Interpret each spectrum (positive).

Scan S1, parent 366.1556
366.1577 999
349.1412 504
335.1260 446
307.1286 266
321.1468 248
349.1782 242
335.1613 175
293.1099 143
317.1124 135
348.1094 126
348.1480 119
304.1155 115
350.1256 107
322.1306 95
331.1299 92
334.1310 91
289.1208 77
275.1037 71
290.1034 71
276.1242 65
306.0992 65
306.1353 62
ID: Ion formula probably C19H20N5O3+. This scan alone may not settle the call. Eluted at 3.3 min.

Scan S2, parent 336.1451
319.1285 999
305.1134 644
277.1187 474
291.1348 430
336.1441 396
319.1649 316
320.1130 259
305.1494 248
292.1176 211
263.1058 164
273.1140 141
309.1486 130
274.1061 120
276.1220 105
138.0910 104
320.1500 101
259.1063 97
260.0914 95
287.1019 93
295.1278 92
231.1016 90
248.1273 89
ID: Reads as metal adduct ion. Confidence 0.50. Eluted at 3.3 min.

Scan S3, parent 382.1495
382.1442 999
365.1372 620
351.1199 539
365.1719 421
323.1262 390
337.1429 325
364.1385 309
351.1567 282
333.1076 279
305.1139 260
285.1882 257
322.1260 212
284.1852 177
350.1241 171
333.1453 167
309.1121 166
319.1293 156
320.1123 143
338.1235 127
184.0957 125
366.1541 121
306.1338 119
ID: Reads as metal adduct ion. This scan alone may not settle the call. Confidence 0.68. Eluted at 3.4 min.

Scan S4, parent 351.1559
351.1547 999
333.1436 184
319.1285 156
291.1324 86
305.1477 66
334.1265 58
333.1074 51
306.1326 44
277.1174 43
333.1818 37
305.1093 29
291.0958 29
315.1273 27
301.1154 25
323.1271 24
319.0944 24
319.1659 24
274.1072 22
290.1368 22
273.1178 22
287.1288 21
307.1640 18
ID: Reads as metal adduct ion. Confidence 0.54. Eluted at 3.4 min.

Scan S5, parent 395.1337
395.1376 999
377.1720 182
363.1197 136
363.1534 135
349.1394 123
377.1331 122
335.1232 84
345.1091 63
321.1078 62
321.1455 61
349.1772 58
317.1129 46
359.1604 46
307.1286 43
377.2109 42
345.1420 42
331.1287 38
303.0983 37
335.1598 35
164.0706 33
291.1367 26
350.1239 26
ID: Ion formula probably C19H23O9+. This scan alone may not settle the call. Eluted at 3.4 min.

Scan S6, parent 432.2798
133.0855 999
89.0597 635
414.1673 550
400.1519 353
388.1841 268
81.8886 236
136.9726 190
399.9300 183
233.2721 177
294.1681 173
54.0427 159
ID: Ion formula probably C18H42NO10+. Eluted at 3.4 min.

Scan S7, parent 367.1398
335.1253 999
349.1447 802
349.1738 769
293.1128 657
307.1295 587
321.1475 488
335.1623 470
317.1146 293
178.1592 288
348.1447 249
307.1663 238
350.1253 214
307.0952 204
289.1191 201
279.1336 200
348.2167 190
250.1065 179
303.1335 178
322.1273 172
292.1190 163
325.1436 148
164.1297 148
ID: Reads as metal adduct ion. Confidence 0.51. Eluted at 3.5 min.

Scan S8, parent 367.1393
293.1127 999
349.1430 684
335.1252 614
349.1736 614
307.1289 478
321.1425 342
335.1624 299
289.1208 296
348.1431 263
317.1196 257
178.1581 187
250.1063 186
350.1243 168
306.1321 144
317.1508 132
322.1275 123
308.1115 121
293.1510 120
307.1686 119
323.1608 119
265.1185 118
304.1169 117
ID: Reads as metal adduct ion. Confidence 0.51. Eluted at 3.6 min.

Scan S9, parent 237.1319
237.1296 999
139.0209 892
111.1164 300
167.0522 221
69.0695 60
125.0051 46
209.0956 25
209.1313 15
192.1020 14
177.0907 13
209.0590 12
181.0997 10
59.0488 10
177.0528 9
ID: By mass alone: 111.1164 C8H15+, 69.0695 C5H9+. Eluted at 3.6 min.

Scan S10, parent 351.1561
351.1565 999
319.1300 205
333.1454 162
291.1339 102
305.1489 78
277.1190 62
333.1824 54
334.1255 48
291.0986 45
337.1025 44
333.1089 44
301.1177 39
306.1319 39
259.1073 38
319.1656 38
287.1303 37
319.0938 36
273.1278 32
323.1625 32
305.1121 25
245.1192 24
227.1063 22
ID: Reads as metal adduct ion. Confidence 0.54. Eluted at 3.6 min.

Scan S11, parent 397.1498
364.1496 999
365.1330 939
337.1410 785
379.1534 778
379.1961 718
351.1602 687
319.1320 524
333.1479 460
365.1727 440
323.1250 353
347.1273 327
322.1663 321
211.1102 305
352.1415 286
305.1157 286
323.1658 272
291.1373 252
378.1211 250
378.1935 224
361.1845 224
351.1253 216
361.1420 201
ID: Reads as metal adduct ion. This scan alone may not settle the call. Confidence 0.69. Eluted at 3.7 min.

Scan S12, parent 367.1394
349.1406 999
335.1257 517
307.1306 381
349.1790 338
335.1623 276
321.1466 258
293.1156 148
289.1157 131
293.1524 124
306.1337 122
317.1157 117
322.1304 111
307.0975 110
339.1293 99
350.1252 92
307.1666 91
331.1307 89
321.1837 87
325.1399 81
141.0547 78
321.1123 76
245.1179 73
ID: Reads as metal adduct ion. Confidence 0.51. Eluted at 3.8 min.

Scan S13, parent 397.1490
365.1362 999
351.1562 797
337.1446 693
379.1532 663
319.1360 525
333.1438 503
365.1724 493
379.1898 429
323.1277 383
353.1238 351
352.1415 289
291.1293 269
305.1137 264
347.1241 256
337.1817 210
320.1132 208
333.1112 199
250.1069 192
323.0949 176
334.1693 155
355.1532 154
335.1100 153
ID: Reads as metal adduct ion. Confidence 0.71. Eluted at 3.9 min.

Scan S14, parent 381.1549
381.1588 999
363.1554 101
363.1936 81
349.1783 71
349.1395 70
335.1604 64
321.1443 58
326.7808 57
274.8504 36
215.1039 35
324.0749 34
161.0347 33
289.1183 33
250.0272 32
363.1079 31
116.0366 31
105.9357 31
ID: Ion formula probably C19H25O8+. This scan alone may not settle the call. Eluted at 4.0 min.

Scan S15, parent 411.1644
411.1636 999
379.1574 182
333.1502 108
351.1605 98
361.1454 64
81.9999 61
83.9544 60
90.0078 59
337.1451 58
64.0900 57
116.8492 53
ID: Ion formula probably C22H24FN4OS+. Confidence 0.50. Eluted at 4.2 min.
Annotated peaks: 411.1636 = C22H24FN4OS+ (precursor); 379.1574 = C21H23N4OS+ loss of CHF; 351.1605 = C20H20FN4O+ loss of C2H4S; 337.1451 = C19H18FN4O+ loss of C3H6S; 333.1502 = C20H18FN4+ loss of C2H6OS; 90.0078 = C4N3+
Chance of each structure for C22H23FN4OS [M+H]+: CC1(CO)Cc2nnc(C3(c4ccc(-c5cccnc5)c(F)c4)CC3)n2CCS1 (0.22); CC1(CO)Cc2nnc(C3(c4ccc(-c5ccc(F)cn5)cc4)CC3)n2CCS1 (0.03); other (0.75)

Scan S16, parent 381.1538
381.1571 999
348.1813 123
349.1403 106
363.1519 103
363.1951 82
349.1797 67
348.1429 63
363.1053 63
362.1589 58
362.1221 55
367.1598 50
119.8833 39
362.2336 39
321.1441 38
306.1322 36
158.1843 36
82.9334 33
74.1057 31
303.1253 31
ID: Ion formula probably C19H25O8+. This scan alone may not settle the call. Eluted at 4.3 min.

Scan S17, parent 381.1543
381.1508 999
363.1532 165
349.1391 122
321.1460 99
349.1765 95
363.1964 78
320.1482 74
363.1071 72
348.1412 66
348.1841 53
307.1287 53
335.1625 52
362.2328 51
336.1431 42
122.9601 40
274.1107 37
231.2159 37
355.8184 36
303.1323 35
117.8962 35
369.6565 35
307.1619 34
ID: Ion formula probably C19H25O8+. This scan alone may not settle the call. Eluted at 4.3 min.

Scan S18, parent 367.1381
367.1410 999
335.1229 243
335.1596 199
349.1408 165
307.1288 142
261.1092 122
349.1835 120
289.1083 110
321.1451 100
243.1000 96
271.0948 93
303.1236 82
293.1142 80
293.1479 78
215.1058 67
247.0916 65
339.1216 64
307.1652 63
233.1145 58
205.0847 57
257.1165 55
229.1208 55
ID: Mass differences fit C6H10O5 to 205.0847. Eluted at 4.4 min.

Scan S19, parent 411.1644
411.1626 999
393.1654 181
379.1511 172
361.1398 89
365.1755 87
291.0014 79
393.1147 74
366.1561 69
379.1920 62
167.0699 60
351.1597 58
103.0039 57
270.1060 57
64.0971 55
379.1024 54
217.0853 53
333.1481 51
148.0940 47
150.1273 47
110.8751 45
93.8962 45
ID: Ion formula probably C20H27O9+. This ion alone may not settle the call. Eluted at 4.4 min.

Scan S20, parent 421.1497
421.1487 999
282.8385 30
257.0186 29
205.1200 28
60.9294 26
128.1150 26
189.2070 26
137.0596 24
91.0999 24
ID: Ion formula probably C21H25O9+. This scan alone may not settle the call. Eluted at 4.4 min.

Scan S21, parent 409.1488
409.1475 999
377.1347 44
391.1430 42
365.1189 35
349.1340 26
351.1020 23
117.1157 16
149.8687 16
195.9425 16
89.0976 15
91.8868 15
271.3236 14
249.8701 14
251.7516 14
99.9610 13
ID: Ion formula C20H25O9+; adduct and structure open. This scan alone may not settle the call. Eluted at 4.4 min.

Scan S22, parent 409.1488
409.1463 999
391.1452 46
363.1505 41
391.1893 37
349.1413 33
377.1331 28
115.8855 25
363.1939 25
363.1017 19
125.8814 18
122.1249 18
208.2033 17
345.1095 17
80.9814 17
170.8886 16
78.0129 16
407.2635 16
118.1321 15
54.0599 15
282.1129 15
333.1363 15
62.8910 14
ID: Ion formula C20H25O9+; adduct and structure open. This scan alone may not settle the call. Eluted at 4.4 min.

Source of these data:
Source given for the study: environmental samples
Mass spectrometer: Q Exactive
Study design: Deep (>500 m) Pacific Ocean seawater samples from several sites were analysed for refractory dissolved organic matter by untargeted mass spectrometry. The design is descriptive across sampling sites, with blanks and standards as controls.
Material: deep seawater dissolved organic matter
Setting: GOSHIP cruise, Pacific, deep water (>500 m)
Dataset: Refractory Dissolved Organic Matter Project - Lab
